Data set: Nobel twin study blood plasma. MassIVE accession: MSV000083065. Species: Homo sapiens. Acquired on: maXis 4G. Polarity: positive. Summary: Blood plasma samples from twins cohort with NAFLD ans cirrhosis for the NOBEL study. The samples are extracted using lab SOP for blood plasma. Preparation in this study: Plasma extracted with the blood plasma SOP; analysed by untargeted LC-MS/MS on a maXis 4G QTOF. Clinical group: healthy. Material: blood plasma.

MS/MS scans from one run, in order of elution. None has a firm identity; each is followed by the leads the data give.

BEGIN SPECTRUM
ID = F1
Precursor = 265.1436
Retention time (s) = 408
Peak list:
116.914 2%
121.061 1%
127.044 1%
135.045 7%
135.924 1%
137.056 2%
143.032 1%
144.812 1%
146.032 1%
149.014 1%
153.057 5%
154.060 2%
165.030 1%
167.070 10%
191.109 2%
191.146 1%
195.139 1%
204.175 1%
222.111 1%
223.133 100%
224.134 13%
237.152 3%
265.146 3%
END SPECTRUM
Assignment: Ion C15H21O4+, likely [M+H]+ of C15H20O4; structure open. This scan alone may not settle the call. Confidence 0.85.
Annotated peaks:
- 135.045 = C8H7O2+
- 167.070 = C9H11O3+ loss of C6H10O
- 223.133 = C13H19O3+ loss of C2H2O
- 265.146 = C15H21O4+ precursor

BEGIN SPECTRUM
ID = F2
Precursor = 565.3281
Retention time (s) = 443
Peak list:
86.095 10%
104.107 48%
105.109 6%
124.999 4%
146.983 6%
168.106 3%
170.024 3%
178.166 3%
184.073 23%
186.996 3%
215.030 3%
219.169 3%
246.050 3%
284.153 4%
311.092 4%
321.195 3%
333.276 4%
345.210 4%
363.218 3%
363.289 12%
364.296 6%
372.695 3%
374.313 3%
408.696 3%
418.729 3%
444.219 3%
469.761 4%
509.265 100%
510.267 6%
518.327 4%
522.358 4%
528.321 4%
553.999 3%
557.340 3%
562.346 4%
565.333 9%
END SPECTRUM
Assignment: Precursor loses C4H8 to 509.265. Fragments with one fitting formula: 104.107 C5H14NO+. Formula candidates: C33H45N2O6+ 0.15.

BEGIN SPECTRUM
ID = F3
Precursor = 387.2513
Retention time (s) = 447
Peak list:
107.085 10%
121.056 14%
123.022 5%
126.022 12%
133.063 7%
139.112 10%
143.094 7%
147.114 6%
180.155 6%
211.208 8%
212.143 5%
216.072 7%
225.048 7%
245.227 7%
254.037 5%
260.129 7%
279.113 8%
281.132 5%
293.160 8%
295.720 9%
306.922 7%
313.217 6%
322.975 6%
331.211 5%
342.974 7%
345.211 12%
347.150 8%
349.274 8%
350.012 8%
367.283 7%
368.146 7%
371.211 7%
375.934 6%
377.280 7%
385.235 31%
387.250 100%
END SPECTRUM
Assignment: Tentative composition C22H36NaO4+.

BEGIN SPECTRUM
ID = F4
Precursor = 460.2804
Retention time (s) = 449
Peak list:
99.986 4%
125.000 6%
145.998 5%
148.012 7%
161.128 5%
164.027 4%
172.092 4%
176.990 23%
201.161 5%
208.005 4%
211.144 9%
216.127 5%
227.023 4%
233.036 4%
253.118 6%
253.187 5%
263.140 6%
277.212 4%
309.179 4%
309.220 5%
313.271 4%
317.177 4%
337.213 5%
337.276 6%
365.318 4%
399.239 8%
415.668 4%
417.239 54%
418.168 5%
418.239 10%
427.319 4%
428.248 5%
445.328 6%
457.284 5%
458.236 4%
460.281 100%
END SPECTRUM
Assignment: Tentatively the lipid LPE O-16:1 (C21H44NO6P, [M+Na]+). This scan alone may not settle the call. Confidence 0.54.
Annotated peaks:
- 145.998 = C2H6NNaO3P+
- 263.140 = C10H25NaO4P+
- 417.239 = C19H39NaO6P+ loss of C2H5N
- 460.281 = C21H44NNaO6P+ precursor

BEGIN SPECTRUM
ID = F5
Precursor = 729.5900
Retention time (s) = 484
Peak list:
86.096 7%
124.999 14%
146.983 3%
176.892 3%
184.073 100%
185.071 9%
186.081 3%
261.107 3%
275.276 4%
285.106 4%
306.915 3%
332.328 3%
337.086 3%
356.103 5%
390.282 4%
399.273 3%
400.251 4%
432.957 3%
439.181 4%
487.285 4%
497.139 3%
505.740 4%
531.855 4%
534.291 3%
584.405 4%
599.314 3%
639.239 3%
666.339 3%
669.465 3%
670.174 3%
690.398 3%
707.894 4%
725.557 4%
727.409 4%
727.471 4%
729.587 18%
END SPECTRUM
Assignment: Likely the lipid SM 36:2;O2 (C41H81N2O6P, [M+H]+). Confidence 0.78.
Annotated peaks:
- 86.096 = C5H12N+
- 124.999 = C4HN2O3+
- 184.073 = C5H15NO4P+
- 185.071 = C11H9N2O+
- 390.282 = C27H36NO+
- 729.587 = C41H82N2O6P+ precursor

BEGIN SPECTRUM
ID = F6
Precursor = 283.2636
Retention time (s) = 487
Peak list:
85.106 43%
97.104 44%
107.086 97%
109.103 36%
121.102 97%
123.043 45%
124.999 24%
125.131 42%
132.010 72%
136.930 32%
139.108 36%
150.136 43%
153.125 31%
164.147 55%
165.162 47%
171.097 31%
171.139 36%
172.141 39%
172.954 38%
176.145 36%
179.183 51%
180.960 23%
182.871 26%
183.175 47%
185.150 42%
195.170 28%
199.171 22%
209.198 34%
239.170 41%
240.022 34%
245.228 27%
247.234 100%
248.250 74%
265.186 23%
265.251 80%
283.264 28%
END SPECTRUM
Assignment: Composition C18H35O2+; not identified further. Much of the strong signal is not assigned to this ion.

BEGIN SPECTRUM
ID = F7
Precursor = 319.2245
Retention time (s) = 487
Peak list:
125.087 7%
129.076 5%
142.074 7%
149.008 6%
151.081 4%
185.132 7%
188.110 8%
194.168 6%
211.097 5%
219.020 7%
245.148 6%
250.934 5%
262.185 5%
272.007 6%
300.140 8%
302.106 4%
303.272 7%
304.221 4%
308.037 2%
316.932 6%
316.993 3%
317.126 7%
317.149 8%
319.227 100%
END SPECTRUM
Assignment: Composition C18H32NaO3+; not identified further. Another ion of the same compound would help confirm this.

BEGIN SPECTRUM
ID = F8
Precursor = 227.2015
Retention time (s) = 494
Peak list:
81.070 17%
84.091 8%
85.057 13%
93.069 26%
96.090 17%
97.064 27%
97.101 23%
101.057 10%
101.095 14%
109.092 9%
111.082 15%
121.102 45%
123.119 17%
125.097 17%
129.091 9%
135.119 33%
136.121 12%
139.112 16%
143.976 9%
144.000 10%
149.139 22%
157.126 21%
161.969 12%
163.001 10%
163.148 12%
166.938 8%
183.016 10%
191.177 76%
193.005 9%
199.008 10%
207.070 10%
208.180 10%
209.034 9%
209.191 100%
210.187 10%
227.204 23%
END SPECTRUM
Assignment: Composition C14H27O2+; not identified further.

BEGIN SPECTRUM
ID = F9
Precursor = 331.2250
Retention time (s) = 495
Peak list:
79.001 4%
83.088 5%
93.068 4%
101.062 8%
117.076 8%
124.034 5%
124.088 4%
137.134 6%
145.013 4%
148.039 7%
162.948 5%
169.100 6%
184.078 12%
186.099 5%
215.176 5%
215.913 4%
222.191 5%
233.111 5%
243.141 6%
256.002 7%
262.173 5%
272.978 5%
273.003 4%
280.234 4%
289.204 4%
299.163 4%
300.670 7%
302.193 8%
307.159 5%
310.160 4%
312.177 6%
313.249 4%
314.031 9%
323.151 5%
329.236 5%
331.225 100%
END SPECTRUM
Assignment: Tentative composition C19H32NaO3+. Another ion of the same compound would help confirm this.

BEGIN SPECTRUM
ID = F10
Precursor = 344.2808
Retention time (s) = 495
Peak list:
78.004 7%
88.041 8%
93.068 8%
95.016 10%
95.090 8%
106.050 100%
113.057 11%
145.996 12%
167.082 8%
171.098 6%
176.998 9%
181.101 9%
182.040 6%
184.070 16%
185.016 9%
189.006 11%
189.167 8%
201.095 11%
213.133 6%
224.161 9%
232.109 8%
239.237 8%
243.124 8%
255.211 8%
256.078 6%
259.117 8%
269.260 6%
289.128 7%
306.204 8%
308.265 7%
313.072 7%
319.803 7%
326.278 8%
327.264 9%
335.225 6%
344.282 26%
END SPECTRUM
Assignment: Tentative composition C19H38NO4+. Class: Carboxylic acids and derivatives. Confidence 0.80.
Annotated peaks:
- 106.050 = C3H8NO3+
- 239.237 = C16H31O+
- 255.211 = C19H27+ loss of H11NO4
- 344.282 = C19H38NO4+ precursor

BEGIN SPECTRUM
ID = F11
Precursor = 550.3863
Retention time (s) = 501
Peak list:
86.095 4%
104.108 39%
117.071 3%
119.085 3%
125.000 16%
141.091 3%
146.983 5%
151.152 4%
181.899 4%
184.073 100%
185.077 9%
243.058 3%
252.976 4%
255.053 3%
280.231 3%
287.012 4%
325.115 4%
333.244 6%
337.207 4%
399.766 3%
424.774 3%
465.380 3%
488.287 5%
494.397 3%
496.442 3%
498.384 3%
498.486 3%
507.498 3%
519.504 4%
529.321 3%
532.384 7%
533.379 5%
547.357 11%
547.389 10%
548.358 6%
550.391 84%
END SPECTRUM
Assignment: Likely the lipid LPC 20:1 (C28H56NO7P, [M+H]+). Confidence 0.90.
Annotated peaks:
- 104.108 = C5H14NO+
- 125.000 = C2H6O4P+
- 184.073 = C5H15NO4P+
- 550.391 = C28H57NO7P+ precursor

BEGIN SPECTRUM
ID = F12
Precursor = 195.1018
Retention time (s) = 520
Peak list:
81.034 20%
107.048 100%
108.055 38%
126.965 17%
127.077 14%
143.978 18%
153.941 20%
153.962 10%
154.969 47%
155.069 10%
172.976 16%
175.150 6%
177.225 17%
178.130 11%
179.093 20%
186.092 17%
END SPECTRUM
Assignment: Fragments with one fitting formula: 127.077 C7H11O2+, 81.034 C5H5O+.

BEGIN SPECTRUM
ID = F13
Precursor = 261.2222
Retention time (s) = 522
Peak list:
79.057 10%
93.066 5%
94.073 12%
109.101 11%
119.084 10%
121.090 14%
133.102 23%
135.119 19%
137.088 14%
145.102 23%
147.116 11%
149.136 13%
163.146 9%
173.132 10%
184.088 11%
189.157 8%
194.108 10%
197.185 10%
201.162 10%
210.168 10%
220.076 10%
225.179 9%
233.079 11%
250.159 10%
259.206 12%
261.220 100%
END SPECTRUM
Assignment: Fragments with one fitting formula: 173.132 C13H17+, 145.102 C11H13+, 133.102 C10H13+, 109.101 C8H13+.

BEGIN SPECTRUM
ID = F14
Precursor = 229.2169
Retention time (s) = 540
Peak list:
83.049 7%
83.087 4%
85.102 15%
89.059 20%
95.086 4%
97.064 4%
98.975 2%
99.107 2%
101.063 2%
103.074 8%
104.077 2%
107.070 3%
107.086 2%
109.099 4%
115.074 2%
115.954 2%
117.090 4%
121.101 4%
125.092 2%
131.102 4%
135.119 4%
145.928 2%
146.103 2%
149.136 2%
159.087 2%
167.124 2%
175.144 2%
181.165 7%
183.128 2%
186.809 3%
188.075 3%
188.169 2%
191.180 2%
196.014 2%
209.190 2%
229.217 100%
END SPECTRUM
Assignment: Composition C14H29O2+; not identified further. This scan alone may not settle the call.

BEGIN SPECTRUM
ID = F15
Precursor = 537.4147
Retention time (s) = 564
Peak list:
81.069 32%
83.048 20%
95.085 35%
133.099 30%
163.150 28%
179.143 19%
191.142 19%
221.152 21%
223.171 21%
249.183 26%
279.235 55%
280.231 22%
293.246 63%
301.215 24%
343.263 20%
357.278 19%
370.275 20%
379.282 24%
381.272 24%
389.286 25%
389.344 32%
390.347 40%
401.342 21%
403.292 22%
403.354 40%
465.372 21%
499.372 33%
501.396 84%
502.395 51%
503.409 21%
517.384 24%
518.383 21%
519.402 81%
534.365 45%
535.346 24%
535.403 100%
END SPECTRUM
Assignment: Tentative composition C32H57O6+.
